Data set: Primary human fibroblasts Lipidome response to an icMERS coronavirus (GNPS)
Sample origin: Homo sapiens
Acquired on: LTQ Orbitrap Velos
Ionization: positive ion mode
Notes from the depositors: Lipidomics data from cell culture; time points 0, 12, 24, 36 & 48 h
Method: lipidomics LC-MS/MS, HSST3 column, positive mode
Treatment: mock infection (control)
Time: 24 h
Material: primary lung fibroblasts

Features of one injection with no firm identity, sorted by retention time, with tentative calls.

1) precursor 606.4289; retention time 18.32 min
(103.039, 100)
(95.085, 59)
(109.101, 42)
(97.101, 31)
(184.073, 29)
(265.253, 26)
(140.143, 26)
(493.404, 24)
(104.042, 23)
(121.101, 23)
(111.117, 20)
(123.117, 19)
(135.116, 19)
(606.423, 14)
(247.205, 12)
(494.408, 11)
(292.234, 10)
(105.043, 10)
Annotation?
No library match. Formula: undetermined. Low-mass fragments fit 140.143 C9H18N+, 123.117 C9H15+, 111.117 C8H15+, 109.101 C8H13+, 103.039 C4H7O3+, 97.101 C7H13+, 95.085 C7H11+.

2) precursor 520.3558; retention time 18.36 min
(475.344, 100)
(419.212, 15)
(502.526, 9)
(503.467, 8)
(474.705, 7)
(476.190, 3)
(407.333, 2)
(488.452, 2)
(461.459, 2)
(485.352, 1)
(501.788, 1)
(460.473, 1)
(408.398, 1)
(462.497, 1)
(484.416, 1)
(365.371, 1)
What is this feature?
Ion formula probably C30H51NO4P+. This scan alone may not settle the call. Some main peaks are unassigned, so the spectrum may be mixed.

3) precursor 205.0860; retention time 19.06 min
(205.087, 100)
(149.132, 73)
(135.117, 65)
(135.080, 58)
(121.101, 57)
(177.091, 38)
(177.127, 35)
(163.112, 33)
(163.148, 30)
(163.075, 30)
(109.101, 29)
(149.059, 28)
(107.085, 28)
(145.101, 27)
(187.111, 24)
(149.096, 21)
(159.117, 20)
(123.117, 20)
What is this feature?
Composition C12H13O3+; not identified further.

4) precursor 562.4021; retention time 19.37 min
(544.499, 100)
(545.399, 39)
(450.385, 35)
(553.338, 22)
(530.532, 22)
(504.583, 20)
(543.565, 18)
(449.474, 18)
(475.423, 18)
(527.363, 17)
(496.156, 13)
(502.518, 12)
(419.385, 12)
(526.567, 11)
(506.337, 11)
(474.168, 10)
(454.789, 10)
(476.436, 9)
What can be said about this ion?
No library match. Formula: undetermined. Precursor loses H2O + NH3 to 527.363, C4H8 to 506.337.

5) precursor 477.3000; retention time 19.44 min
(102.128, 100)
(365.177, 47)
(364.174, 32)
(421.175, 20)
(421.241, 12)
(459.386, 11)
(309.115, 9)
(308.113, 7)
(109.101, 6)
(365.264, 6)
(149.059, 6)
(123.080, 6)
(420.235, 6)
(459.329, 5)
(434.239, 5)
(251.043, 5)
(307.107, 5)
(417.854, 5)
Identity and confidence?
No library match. Formula: undetermined. Precursor loses C4H8 to 421.241. Low-mass fragments fit 109.101 C8H13+, 102.128 C6H16N+.

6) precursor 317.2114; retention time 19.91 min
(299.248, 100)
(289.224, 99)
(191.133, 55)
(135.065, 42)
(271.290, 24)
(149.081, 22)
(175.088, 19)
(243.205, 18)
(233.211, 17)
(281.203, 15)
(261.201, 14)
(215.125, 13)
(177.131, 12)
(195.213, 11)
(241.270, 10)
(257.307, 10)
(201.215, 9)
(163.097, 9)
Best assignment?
Composition C20H29O3+; not identified further. This scan alone may not settle the call. Some main peaks are unassigned, so the spectrum may be mixed.

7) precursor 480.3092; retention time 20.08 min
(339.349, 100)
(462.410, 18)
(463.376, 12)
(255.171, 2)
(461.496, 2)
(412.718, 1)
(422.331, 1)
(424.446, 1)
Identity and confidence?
Probably LPE 18:1, C23H46NO7P, as [M+H]+. This scan alone may not settle the call. Confidence 0.85.

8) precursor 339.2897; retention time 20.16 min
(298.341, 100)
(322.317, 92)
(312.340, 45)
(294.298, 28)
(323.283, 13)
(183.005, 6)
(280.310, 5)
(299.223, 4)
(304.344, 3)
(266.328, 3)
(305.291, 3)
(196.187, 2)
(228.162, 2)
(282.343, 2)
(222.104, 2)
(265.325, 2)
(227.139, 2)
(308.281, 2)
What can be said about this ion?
Composition C21H39O3+; not identified further. This scan alone may not settle the call. Some main peaks are unassigned, so the spectrum may be mixed.

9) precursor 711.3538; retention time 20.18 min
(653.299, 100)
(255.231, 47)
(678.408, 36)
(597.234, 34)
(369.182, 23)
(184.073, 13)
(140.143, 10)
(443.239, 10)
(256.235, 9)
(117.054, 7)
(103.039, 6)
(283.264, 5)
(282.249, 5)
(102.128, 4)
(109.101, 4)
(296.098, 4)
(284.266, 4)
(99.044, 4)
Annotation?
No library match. Formula: undetermined. Low-mass fragments fit 140.143 C9H18N+, 117.054 C5H9O3+, 103.039 C4H7O3+.

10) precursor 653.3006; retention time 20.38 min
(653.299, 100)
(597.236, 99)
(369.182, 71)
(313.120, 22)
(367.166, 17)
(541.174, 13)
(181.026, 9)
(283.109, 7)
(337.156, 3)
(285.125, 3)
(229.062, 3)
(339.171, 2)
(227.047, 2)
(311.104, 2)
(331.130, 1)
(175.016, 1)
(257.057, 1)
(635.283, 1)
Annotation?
Ion formula probably C33H51O9P2+. Confidence 0.58.
Peak formulas, by exact mass: 653.299: C33H51O9P2+ precursor | 597.236: C29H43O9P2+ (loss of C4H8) | 541.174: C25H35O9P2+ | 369.182: C19H30O5P+ | 181.026: C5H10O5P+

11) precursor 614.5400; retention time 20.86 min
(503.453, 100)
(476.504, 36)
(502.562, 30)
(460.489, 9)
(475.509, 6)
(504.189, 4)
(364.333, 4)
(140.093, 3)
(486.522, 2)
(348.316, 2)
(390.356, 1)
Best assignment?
Reads as inorganic or metal-containing ion. This scan alone may not settle the call. Confidence 0.71.

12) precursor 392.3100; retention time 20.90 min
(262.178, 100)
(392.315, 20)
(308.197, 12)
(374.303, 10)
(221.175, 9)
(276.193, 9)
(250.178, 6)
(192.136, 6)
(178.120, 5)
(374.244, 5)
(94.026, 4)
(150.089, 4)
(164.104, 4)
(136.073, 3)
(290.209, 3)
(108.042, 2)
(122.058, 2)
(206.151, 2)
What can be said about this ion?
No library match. Candidate ion formulas, none certain: C19H42N3O5+ (89% of fragment height).

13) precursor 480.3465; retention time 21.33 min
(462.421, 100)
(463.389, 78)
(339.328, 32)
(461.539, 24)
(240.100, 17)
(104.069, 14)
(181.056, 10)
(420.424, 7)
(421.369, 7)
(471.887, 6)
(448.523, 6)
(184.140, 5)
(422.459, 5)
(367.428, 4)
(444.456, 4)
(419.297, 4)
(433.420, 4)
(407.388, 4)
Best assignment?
Composition C24H51NO6P+; not identified further. This scan alone may not settle the call.

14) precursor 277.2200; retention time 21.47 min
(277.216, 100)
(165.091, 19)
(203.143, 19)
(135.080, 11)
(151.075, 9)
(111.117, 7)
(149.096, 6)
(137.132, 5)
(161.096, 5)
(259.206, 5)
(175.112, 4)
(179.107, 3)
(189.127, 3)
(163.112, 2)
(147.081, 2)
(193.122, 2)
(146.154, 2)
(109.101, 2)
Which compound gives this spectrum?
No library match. Formula: undetermined.

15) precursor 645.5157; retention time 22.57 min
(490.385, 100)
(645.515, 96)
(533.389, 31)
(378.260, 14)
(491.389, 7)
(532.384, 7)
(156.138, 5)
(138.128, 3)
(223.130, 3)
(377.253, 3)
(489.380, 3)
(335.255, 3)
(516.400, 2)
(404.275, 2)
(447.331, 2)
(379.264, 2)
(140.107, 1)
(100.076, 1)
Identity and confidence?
Reads as inorganic or metal-containing ion. This scan alone may not settle the call. Confidence 0.78.

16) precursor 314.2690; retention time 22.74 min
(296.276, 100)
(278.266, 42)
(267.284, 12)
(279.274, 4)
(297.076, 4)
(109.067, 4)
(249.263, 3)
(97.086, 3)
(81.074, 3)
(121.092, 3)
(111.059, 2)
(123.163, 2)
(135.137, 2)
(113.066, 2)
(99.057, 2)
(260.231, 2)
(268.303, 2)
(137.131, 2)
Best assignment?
Composition C18H36NO3+; not identified further. This scan alone may not settle the call. Some main peaks are unassigned, so the spectrum may be mixed.

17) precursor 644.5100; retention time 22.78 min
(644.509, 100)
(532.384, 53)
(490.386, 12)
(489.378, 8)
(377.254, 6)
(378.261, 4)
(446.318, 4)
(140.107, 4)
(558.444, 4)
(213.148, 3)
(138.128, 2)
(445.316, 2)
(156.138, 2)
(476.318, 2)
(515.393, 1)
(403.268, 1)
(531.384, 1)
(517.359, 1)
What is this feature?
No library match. Candidate ion formulas, none certain: C36H70NO8+ (94% of fragment height).

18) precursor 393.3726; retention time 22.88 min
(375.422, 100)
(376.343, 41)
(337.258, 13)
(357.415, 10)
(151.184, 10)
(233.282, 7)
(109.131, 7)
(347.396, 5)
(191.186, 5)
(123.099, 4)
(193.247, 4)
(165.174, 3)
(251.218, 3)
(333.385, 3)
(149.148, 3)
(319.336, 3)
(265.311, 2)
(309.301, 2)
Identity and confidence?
Ion formula probably C26H49O2+. This scan alone may not settle the call. Some main peaks are unassigned, so the spectrum may be mixed.

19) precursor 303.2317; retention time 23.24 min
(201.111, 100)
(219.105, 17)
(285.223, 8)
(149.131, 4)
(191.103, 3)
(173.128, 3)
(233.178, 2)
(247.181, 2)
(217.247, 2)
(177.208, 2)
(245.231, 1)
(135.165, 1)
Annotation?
Composition C20H31O2+; not identified further. This scan alone may not settle the call. Some main peaks are unassigned, so the spectrum may be mixed.

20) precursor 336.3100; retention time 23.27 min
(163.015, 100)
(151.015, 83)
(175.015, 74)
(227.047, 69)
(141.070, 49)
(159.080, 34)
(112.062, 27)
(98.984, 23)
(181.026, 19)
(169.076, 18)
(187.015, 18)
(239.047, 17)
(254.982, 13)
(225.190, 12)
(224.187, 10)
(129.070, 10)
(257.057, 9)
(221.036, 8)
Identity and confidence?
Composition C19H38N5+; not identified further. This scan alone may not settle the call. Some main peaks are unassigned, so the spectrum may be mixed.

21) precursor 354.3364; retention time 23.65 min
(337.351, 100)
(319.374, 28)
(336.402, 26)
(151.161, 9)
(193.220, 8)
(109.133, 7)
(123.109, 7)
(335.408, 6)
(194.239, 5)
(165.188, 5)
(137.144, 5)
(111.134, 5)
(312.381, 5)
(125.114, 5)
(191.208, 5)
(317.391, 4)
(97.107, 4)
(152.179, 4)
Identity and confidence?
Composition C22H44NO2+; not identified further. This scan alone may not settle the call. Some main peaks are unassigned, so the spectrum may be mixed.

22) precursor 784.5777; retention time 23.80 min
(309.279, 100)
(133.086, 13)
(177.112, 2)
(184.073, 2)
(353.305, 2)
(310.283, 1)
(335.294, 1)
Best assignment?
Likely formula C40H78O13 ([M+NH4]+, ion C40H82NO13+). Confidence 0.83.
Peak formulas, by exact mass: 309.279: C20H37O2+ | 133.086: C6H13O3+
Candidates for C40H78O13 [M+NH4]+, with the chance of each: CCCCCCCCC=CCCCCCCCC(=O)OCCOCCOCCOCCOCCOCCOCCOCCOCCOCCOCCO (in silico) 0.18 | other 0.82

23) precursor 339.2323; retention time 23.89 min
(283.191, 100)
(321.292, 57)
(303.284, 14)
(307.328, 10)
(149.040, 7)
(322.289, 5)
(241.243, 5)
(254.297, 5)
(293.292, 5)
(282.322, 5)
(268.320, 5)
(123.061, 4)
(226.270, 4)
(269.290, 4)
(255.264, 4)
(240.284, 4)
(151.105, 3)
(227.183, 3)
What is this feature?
Composition C23H31O2+; not identified further. This scan alone may not settle the call. Some main peaks are unassigned, so the spectrum may be mixed.

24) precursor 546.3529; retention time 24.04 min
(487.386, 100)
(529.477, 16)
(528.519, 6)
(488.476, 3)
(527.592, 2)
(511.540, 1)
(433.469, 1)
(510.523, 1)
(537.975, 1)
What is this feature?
Composition C26H54NNaO7P+; not identified further. This scan alone may not settle the call.

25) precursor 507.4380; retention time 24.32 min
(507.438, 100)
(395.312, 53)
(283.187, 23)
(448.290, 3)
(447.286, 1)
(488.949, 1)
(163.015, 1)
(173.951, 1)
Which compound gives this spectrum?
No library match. Candidate ion formulas, none certain: C30H60NaO4+ (73% of fragment height).
